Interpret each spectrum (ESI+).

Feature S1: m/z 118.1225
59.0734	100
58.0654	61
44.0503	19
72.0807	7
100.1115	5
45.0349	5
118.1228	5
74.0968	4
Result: [M+H]+ of C6H15NO, probably N,N-Diethylethanolamine, CCN(CC)CCO. Likely class: Organonitrogen compounds. (p = 0.80). Eluted at 860 s.
Structure candidates for C6H15NO [M+H]+, most likely first: 0.80 N,N-Diethylethanolamine, CCN(CC)CCO; 0.20 other

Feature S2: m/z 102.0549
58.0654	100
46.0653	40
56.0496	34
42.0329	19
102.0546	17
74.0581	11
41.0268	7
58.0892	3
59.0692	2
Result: Precursor loses CO2 to 58.0654, CH2O2 to 56.0496, C2H4O2 to 42.0329. Likely formula C4H7NO2 ([M+H]+, ion C4H8NO2+). (p = 0.88). Eluted at 858 s.
Structure candidates for C4H7NO2 [M+H]+, most likely first: 0.10 3-(dimethylamino)oxiran-2-one, CN(C)C1OC1=O; 0.07 1-methylaziridine-2-carboxylic acid, CN1CC1C(=O)O; 0.83 other

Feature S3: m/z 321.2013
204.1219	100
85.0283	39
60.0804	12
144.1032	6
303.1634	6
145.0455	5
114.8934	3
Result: Best ion formula, uncertain: C14H29N2O6+. (p = 0.67). Eluted at 903 s.

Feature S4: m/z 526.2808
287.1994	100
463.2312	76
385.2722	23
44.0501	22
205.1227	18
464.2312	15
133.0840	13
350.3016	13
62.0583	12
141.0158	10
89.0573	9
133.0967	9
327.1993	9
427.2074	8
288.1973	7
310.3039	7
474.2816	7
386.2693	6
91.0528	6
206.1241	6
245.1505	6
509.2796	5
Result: By mass alone: 133.0967 C5H13N2O2+, 44.0501 C2H6N+. Eluted at 862 s.

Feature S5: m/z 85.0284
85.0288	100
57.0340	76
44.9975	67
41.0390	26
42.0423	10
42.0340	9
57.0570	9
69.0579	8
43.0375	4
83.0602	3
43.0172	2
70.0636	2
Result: Precursor loses CO to 57.0340, CO2 to 41.0390. Best ion formula, uncertain: C4H5O2+. Possibly formed in the source. (p = 0.78). Eluted at 882 s.

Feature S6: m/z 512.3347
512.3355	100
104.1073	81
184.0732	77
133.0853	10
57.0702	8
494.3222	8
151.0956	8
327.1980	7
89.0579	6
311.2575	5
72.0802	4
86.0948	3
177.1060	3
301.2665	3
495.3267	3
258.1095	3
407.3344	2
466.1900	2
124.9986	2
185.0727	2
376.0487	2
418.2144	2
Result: A weak lead: LPC 16:0;O, C24H50NO8P, [M+H]+. (p = 0.95). Eluted at 876 s.

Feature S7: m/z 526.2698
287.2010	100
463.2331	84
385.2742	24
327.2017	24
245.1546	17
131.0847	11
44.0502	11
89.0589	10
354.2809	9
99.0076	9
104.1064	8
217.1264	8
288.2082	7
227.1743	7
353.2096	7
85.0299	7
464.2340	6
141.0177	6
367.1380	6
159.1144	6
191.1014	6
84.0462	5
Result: By mass alone: 131.0847 C10H11+, 89.0589 C4H9O2+, 44.0502 C2H6N+. Eluted at 863 s.

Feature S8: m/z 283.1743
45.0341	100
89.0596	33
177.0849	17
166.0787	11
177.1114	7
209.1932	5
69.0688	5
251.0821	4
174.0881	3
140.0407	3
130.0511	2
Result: Tentatively Hexaethylene glycol, OCCOCCOCCOCCOCCOCCO (C12H26O7, [M+H]+). Likely class: Organooxygen compounds. (p = 0.67). Eluted at 892 s.
Structure candidates for C12H26O7 [M+H]+, most likely first: 0.67 Hexaethylene glycol, OCCOCCOCCOCCOCCOCCO; 0.33 other

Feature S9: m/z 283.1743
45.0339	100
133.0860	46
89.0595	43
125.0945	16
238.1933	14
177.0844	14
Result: Tentatively Hexaethylene glycol, OCCOCCOCCOCCOCCOCCO (C12H26O7, [M+H]+). Likely class: Organooxygen compounds. (p = 0.68). Eluted at 856 s.
Structure candidates for C12H26O7 [M+H]+, most likely first: 0.68 Hexaethylene glycol, OCCOCCOCCOCCOCCOCCO; 0.32 other

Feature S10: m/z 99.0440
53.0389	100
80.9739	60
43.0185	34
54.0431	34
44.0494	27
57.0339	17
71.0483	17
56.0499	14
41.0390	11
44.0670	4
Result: Precursor loses CO to 71.0483, C2H2O to 57.0339, CH2O2 to 53.0389. Likely formula C5H6O2 ([M+H]+, ion C5H7O2+). (p = 0.71). Eluted at 898 s.
Structure candidates for C5H6O2 [M+H]+, most likely first: 0.15 1,3-Cyclopentanedione, O=C1CCC(=O)C1; 0.05 Furfuryl alcohol, OCc1ccco1; 0.04 prop-2-ynyl acetate, C#CCOC(C)=O; 0.04 pent-4-ynoic acid, C#CCCC(=O)O; 0.72 other

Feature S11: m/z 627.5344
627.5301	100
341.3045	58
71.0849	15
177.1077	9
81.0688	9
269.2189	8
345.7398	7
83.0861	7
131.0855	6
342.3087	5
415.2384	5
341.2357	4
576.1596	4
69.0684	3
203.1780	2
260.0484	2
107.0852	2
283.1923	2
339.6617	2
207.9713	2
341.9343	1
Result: Best ion formula, uncertain: C41H71O4+. A better scan would help confirm this. (p = 0.72). Eluted at 896 s.

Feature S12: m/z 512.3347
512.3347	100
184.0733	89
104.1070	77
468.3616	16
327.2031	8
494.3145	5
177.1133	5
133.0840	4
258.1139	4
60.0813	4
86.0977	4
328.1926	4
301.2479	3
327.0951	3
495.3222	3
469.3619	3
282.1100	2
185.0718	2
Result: A weak lead: LPC 16:0;O, C24H50NO8P, [M+H]+. This ion alone may not settle the call. (p = 0.67). Eluted at 909 s.

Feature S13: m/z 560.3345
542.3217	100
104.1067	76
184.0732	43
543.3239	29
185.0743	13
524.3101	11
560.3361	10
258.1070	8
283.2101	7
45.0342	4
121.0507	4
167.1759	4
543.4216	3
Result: Precursor loses H2O to 542.3217. Likely the lipid LPC 20:4;O (C28H50NO8P, [M+H]+). (p = 0.79). Eluted at 854 s.

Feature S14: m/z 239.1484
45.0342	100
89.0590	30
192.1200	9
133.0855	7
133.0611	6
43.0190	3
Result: Likely pentaethylene glycol, OCCOCCOCCOCCOCCO or a close isomer (C10H22O6, [M+H]+). Likely class: Organooxygen compounds. (p = 0.80). Eluted at 890 s.
Structure candidates for C10H22O6 [M+H]+, most likely first: 0.33 pentaethylene glycol, OCCOCCOCCOCCOCCO; 0.67 other

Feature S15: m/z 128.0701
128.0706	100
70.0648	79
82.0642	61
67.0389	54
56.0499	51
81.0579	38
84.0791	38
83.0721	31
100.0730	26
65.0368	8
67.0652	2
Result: Precursor loses CH2O2 to 82.0642. Tentatively O=C(O)C1=NCCCC1 (C6H9NO2, [M+H]+). (p = 0.59). Eluted at 892 s.
Structure candidates for C6H9NO2 [M+H]+, most likely first: 0.59 O=C(O)C1=NCCCC1; 0.41 other

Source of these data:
Organism: Homo sapiens
Acquired on: 6545 Q-TOF LC/MS
Dose: 8 uL injection
Data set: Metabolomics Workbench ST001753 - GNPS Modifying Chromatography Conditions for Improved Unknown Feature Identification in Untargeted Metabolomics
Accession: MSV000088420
